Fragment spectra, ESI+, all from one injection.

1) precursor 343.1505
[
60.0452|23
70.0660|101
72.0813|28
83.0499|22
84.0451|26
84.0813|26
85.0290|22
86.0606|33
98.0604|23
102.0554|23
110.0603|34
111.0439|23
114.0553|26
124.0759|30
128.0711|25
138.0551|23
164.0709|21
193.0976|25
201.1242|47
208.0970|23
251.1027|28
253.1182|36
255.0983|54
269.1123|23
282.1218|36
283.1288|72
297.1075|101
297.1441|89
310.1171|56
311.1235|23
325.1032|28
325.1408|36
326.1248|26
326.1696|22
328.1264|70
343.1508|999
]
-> Ion C15H23N2O7+, likely [M+H]+ of C15H22N2O7; structure open. It comes off at 136 s.
Fragment ions: 60.0452 C2H6NO+ | 70.0660 C4H8N+ | 72.0813 C4H10N+ | 83.0499 C5H7O+ | 84.0451 C4H6NO+ | 84.0813 C5H10N+ | 85.0290 C4H5O2+ | 86.0606 C4H8NO+ | 98.0604 C5H8NO+ | 102.0554 C4H8NO2+ | 110.0603 C6H8NO+ | 111.0439 C6H7O2+ | 114.0553 C5H8NO2+ | 124.0759 C7H10NO+ | 128.0711 C6H10NO2+ | 138.0551 C7H8NO2+ | 164.0709 C9H10NO2+ | 193.0976 C10H13N2O2+ | 201.1242 C9H17N2O3+ | 208.0970 C11H14NO3+ | 251.1027 C12H15N2O4+ (C3H8O3 lost) | 253.1182 C12H17N2O4+ (C3H6O3 lost) | 255.0983 C11H15N2O5+ (C4H8O2 lost) | 282.1218 C13H18N2O5+• | 283.1288 C13H19N2O5+ (C2H4O2 lost) | 310.1171 C14H18N2O6+• | 311.1235 C14H19N2O6+ (CH4O lost) | 325.1408 C15H21N2O6+ (H2O lost) | 326.1248 C15H20NO7+ (NH3 lost) | 328.1264 C14H20N2O7+• | 343.1508 C15H23N2O7+ precursor

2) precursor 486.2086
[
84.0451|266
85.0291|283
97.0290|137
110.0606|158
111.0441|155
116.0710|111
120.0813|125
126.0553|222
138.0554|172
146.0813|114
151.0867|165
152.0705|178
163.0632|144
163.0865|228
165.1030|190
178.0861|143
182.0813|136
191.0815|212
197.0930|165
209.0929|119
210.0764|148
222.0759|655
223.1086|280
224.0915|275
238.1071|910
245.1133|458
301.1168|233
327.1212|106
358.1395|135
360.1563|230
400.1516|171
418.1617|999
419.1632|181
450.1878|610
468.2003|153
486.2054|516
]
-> Mass differences fit H2O to 468.2003, 2 H2O to 450.1878. Fragments with one fitting formula: 165.1030 C9H13N2O+, 151.0867 C8H11N2O+, 146.0813 C6H12NO3+, 138.0554 C7H8NO2+, 126.0553 C6H8NO2+, 120.0813 C8H10N+, 116.0710 C5H10NO2+, 111.0441 C6H7O2+, 110.0606 C6H8NO+, 97.0290 C5H5O2+, 85.0291 C4H5O2+, 84.0451 C4H6NO+. It comes off at 136 s.

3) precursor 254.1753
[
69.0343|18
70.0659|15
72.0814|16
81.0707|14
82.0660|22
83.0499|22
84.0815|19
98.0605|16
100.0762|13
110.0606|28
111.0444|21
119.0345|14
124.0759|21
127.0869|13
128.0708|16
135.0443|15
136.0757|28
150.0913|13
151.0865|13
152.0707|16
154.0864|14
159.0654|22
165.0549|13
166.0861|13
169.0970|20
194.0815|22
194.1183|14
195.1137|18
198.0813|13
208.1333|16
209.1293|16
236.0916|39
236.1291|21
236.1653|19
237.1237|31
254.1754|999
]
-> Best ion formula, uncertain: C14H24NO3+. It comes off at 139 s.
Fragment ions: 69.0343 C4H5O+ | 70.0659 C4H8N+ | 72.0814 C4H10N+ | 81.0707 C6H9+ | 82.0660 C5H8N+ | 83.0499 C5H7O+ | 84.0815 C5H10N+ | 98.0605 C5H8NO+ | 100.0762 C5H10NO+ | 110.0606 C6H8NO+ | 111.0444 C6H7O2+ | 124.0759 C7H10NO+ | 128.0708 C6H10NO2+ | 135.0443 C8H7O2+ | 136.0757 C8H10NO+ | 150.0913 C9H12NO+ | 152.0707 C8H10NO2+ | 154.0864 C8H12NO2+ | 166.0861 C9H12NO2+ (C5H12O lost) | 194.1183 C11H16NO2+ (C3H8O lost) | 208.1333 C12H18NO2+ (C2H6O lost) | 236.1653 C14H22NO2+ (H2O lost) | 254.1754 C14H24NO3+ precursor

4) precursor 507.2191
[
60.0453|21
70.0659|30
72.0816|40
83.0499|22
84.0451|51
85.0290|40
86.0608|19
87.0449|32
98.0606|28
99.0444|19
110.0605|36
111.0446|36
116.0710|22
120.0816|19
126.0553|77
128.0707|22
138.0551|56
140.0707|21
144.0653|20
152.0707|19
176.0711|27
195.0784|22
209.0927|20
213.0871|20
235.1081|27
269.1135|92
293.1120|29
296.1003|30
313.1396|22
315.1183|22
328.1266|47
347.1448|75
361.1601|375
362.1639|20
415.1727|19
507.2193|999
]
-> Best ion formula, uncertain: C21H35N2O12+. It comes off at 141 s.
Fragment ions: 60.0453 C2H6NO+ | 70.0659 C4H8N+ | 72.0816 C4H10N+ | 83.0499 C5H7O+ | 84.0451 C4H6NO+ | 85.0290 C4H5O2+ | 86.0608 C4H8NO+ | 87.0449 C4H7O2+ | 98.0606 C5H8NO+ | 99.0444 C5H7O2+ | 110.0605 C6H8NO+ | 111.0446 C6H7O2+ | 116.0710 C5H10NO2+ | 120.0816 C8H10N+ | 126.0553 C6H8NO2+ | 128.0707 C6H10NO2+ | 138.0551 C7H8NO2+ | 140.0707 C7H10NO2+ | 144.0653 C6H10NO3+ | 152.0707 C8H10NO2+ | 176.0711 C10H10NO2+ | 209.0927 C10H13N2O3+ | 213.0871 C9H13N2O4+ | 235.1081 C12H15N2O3+ | 269.1135 C12H17N2O5+ | 313.1396 C14H21N2O6+ | 328.1266 C14H20N2O7+• | 347.1448 C14H23N2O8+ | 415.1727 C18H27N2O9+ (C3H8O3 lost) | 507.2193 C21H35N2O12+ precursor

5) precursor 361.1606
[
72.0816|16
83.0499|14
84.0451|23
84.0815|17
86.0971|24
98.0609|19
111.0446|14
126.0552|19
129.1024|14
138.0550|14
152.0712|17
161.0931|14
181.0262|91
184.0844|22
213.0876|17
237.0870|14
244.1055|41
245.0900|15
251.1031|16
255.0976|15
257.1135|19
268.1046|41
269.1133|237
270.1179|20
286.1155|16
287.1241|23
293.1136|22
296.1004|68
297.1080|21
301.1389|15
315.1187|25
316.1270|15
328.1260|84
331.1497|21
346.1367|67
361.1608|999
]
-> Ion C15H25N2O8+, likely [M+H]+ of C15H24N2O8; structure open. It comes off at 135 s.
Fragment ions: 72.0816 C4H10N+ | 83.0499 C5H7O+ | 84.0451 C4H6NO+ | 84.0815 C5H10N+ | 86.0971 C5H12N+ | 98.0609 C5H8NO+ | 111.0446 C6H7O2+ | 126.0552 C6H8NO2+ | 129.1024 C6H13N2O+ | 138.0550 C7H8NO2+ | 152.0712 C8H10NO2+ | 161.0931 C6H13N2O3+ | 213.0876 C9H13N2O4+ | 244.1055 C10H16N2O5+• | 251.1031 C12H15N2O4+ | 255.0976 C11H15N2O5+ | 257.1135 C11H17N2O5+ | 269.1133 C12H17N2O5+ (C3H8O3 lost) | 287.1241 C12H19N2O6+ (C3H6O2 lost) | 293.1136 C14H17N2O5+ (CH8O3 lost) | 296.1004 C13H16N2O6+• | 297.1080 C13H17N2O6+ (C2H8O2 lost) | 315.1187 C13H19N2O7+ (C2H6O lost) | 331.1497 C14H23N2O7+ (CH2O lost) | 361.1608 C15H25N2O8+ precursor

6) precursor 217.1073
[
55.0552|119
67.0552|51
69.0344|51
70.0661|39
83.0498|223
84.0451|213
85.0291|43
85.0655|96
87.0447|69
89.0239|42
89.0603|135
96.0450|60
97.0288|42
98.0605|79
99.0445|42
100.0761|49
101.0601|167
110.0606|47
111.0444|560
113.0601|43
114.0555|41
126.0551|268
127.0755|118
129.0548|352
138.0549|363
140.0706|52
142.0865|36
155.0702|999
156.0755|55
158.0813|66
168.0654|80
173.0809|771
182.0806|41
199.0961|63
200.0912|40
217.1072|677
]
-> Ion C10H17O5+, likely [M+H]+ of C10H16O5; structure open. It comes off at 138 s.
Fragment ions: 55.0552 C4H7+ | 67.0552 C5H7+ | 69.0344 C4H5O+ | 83.0498 C5H7O+ | 85.0291 C4H5O2+ | 85.0655 C5H9O+ | 87.0447 C4H7O2+ | 89.0239 C3H5O3+ | 89.0603 C4H9O2+ | 97.0288 C5H5O2+ | 99.0445 C5H7O2+ | 101.0601 C5H9O2+ | 111.0444 C6H7O2+ | 113.0601 C6H9O2+ | 127.0755 C7H11O2+ (C3H6O3 lost) | 129.0548 C6H9O3+ (C4H8O2 lost) | 155.0702 C8H11O3+ (C2H6O2 lost) | 173.0809 C8H13O4+ (C2H4O lost) | 217.1072 C10H17O5+ precursor
Candidates for C10H16O5 [M+H]+, with the chance of each: Lactone G (AA-DEG), O=C1CCCCC(=O)OCCOCCO1, p=40% | none of these, p=60%

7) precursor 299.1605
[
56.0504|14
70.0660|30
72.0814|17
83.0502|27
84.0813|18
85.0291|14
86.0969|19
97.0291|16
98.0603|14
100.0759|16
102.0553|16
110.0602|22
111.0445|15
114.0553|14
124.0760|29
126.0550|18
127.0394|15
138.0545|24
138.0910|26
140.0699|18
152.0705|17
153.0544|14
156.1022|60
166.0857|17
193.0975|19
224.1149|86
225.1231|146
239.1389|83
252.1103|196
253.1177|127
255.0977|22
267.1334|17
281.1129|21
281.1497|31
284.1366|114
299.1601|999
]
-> Best ion formula, uncertain: C14H23N2O5+. It comes off at 137 s.
Fragment ions: 56.0504 C3H6N+ | 70.0660 C4H8N+ | 72.0814 C4H10N+ | 83.0502 C5H7O+ | 84.0813 C5H10N+ | 85.0291 C4H5O2+ | 86.0969 C5H12N+ | 97.0291 C5H5O2+ | 98.0603 C5H8NO+ | 100.0759 C5H10NO+ | 102.0553 C4H8NO2+ | 110.0602 C6H8NO+ | 111.0445 C6H7O2+ | 114.0553 C5H8NO2+ | 124.0760 C7H10NO+ | 126.0550 C6H8NO2+ | 127.0394 C6H7O3+ | 138.0545 C7H8NO2+ | 138.0910 C8H12NO+ | 152.0705 C8H10NO2+ | 153.0544 C8H9O3+ | 156.1022 C8H14NO2+ | 193.0975 C10H13N2O2+ | 225.1231 C11H17N2O3+ (C3H6O2 lost) | 239.1389 C12H19N2O3+ (C2H4O2 lost) | 252.1103 C12H16N2O4+• | 255.0977 C11H15N2O5+ (C3H8 lost) | 281.1497 C14H21N2O4+ (H2O lost) | 284.1366 C13H20N2O5+• | 299.1601 C14H23N2O5+ precursor

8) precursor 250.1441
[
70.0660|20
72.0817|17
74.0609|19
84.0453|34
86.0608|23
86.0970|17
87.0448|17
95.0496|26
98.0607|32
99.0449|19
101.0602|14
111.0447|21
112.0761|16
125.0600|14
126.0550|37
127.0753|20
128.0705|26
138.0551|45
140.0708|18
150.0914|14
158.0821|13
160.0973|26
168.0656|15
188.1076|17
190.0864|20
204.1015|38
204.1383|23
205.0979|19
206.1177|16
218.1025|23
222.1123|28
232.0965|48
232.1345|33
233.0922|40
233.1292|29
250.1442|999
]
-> Best ion formula, uncertain: C14H20NO3+. It comes off at 135 s.
Fragment ions: 70.0660 C4H8N+ | 72.0817 C4H10N+ | 74.0609 C3H8NO+ | 84.0453 C4H6NO+ | 86.0608 C4H8NO+ | 86.0970 C5H12N+ | 87.0448 C4H7O2+ | 95.0496 C6H7O+ | 98.0607 C5H8NO+ | 99.0449 C5H7O2+ | 101.0602 C5H9O2+ | 111.0447 C6H7O2+ | 112.0761 C6H10NO+ | 125.0600 C7H9O2+ | 126.0550 C6H8NO2+ | 127.0753 C7H11O2+ | 128.0705 C6H10NO2+ | 138.0551 C7H8NO2+ | 140.0708 C7H10NO2+ | 150.0914 C9H12NO+ | 158.0821 C7H12NO3+ (C7H8 lost) | 160.0973 C7H14NO3+ (C7H6 lost) | 168.0656 C8H10NO3+ (C6H10 lost) | 188.1076 C12H14NO+ (C2H6O2 lost) | 190.0864 C11H12NO2+ (C3H8O lost) | 204.1015 C12H14NO2+ (C2H6O lost) | 204.1383 C13H18NO+ (CH2O2 lost) | 206.1177 C12H16NO2+ (C2H4O lost) | 222.1123 C12H16NO3+ (C2H4 lost) | 232.1345 C14H18NO2+ (H2O lost) | 250.1442 C14H20NO3+ precursor

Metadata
Source given for the study: environmental samples
Study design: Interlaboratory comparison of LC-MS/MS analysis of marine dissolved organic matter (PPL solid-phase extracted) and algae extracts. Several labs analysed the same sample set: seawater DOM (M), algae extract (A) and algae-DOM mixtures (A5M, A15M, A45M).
This injection: method: laboratory 12; material: algae extract 15% in marine DOM; extract: PPL solid-phase extraction
Title: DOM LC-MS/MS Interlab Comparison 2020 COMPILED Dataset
